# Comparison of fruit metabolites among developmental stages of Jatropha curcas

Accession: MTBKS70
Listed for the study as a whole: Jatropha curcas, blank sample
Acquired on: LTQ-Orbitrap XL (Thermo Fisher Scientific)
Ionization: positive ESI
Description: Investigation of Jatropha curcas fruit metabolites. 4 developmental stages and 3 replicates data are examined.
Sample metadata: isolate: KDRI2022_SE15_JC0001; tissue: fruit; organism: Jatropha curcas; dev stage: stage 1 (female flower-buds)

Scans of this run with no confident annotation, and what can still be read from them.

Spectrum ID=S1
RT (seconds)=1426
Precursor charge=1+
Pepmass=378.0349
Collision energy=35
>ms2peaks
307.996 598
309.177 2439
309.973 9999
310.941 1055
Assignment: Reads as inorganic or metal-containing ion.

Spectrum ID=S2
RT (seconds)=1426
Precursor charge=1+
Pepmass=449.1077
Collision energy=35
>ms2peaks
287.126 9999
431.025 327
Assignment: Best ion formula, uncertain: C21H21O11+. This scan alone may not settle the call.
Annotated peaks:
287.126 C17H19O4+

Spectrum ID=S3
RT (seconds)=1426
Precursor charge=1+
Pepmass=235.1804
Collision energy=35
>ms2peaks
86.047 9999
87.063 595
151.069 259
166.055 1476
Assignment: Best ion formula, uncertain: C14H23N2O+.

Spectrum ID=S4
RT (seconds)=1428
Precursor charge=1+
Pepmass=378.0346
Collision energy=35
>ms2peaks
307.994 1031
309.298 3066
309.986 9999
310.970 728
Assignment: Reads as inorganic or metal-containing ion. This scan alone may not settle the call.

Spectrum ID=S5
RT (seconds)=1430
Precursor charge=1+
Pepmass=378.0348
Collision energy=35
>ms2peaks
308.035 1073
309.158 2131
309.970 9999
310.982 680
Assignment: Reads as inorganic or metal-containing ion. This scan alone may not settle the call.

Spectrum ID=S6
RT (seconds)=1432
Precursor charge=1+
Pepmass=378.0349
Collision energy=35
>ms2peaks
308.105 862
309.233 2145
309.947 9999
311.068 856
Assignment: Reads as inorganic or metal-containing ion. This scan alone may not settle the call.

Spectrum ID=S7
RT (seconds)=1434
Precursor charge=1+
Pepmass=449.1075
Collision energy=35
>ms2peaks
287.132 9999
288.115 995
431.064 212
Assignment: Best ion formula, uncertain: C21H21O11+. This scan alone may not settle the call. Some main peaks are unassigned, so the spectrum may be mixed.

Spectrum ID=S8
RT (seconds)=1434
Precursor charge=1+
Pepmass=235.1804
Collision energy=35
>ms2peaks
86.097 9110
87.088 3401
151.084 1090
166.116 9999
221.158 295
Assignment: Best ion formula, uncertain: C14H23N2O+. Some main peaks are unassigned, so the spectrum may be mixed.

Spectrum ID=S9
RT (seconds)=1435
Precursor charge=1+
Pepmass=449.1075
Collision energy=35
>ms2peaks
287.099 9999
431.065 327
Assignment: Best ion formula, uncertain: C21H21O11+. This scan alone may not settle the call.

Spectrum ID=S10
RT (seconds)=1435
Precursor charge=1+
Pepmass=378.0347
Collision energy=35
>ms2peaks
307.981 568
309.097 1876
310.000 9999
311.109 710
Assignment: Reads as inorganic or metal-containing ion. This scan alone may not settle the call.

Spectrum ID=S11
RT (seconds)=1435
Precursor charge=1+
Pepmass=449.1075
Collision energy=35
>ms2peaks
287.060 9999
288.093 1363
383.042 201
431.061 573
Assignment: Best ion formula, uncertain: C21H21O11+.

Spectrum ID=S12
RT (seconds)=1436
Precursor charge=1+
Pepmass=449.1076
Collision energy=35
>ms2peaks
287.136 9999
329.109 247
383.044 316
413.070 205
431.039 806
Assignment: Best ion formula, uncertain: C21H21O11+. This scan alone may not settle the call. Some main peaks are unassigned, so the spectrum may be mixed.

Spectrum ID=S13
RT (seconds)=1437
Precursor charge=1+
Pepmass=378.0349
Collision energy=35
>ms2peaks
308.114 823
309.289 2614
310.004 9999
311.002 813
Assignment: Reads as inorganic or metal-containing ion. This scan alone may not settle the call.

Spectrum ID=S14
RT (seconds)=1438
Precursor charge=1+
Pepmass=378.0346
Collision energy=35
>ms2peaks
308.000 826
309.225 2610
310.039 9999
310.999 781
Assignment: Reads as inorganic or metal-containing ion. This scan alone may not settle the call.

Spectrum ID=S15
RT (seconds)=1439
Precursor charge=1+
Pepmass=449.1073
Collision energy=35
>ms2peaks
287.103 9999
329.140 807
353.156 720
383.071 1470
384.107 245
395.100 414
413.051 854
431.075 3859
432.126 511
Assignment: Best ion formula, uncertain: C21H21O11+. This scan alone may not settle the call. Some main peaks are unassigned, so the spectrum may be mixed.

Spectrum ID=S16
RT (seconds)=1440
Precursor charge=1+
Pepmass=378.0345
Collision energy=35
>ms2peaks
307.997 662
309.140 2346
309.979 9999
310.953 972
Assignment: Reads as inorganic or metal-containing ion. This scan alone may not settle the call.

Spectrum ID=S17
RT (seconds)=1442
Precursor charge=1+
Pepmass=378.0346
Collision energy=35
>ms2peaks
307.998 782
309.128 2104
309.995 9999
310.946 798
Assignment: Reads as inorganic or metal-containing ion. This scan alone may not settle the call.

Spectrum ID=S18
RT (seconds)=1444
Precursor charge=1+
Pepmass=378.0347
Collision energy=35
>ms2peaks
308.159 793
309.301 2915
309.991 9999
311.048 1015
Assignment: Reads as inorganic or metal-containing ion. This scan alone may not settle the call.

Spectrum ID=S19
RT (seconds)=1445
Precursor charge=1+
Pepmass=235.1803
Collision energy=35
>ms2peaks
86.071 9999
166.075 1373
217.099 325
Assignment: Best ion formula, uncertain: C14H23N2O+. Some main peaks are unassigned, so the spectrum may be mixed.

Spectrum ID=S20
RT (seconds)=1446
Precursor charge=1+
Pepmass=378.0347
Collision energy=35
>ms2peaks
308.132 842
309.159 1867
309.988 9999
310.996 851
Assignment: Reads as inorganic or metal-containing ion. This scan alone may not settle the call.

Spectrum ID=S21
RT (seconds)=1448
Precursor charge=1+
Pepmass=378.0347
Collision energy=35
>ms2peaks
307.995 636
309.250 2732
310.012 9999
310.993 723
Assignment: Reads as inorganic or metal-containing ion. This scan alone may not settle the call.

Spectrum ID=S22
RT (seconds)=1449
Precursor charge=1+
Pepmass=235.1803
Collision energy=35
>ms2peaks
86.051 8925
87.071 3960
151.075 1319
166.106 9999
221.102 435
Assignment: Best ion formula, uncertain: C14H23N2O+. Some main peaks are unassigned, so the spectrum may be mixed.

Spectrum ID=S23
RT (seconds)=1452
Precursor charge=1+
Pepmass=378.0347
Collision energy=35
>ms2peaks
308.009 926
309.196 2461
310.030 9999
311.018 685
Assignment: Reads as inorganic or metal-containing ion. This scan alone may not settle the call.

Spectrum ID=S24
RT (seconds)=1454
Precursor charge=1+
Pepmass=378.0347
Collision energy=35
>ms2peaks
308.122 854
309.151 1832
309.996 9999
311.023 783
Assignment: Reads as inorganic or metal-containing ion. This scan alone may not settle the call.

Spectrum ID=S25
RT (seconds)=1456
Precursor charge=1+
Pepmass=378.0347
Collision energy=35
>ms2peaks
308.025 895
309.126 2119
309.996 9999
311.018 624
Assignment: Reads as inorganic or metal-containing ion. This scan alone may not settle the call.

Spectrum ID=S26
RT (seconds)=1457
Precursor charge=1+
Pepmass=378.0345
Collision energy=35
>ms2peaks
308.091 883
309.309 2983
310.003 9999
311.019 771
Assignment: Reads as inorganic or metal-containing ion. This scan alone may not settle the call.

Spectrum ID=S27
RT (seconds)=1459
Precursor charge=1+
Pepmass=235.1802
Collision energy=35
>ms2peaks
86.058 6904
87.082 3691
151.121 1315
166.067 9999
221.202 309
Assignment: Best ion formula, uncertain: C14H23N2O+. Some main peaks are unassigned, so the spectrum may be mixed.

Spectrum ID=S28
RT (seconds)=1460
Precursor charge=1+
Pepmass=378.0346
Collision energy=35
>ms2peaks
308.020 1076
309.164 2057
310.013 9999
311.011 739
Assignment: Reads as inorganic or metal-containing ion. This scan alone may not settle the call.

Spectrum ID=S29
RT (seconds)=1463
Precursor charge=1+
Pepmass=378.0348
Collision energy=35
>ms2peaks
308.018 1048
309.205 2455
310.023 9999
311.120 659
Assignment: Reads as inorganic or metal-containing ion. This scan alone may not settle the call.
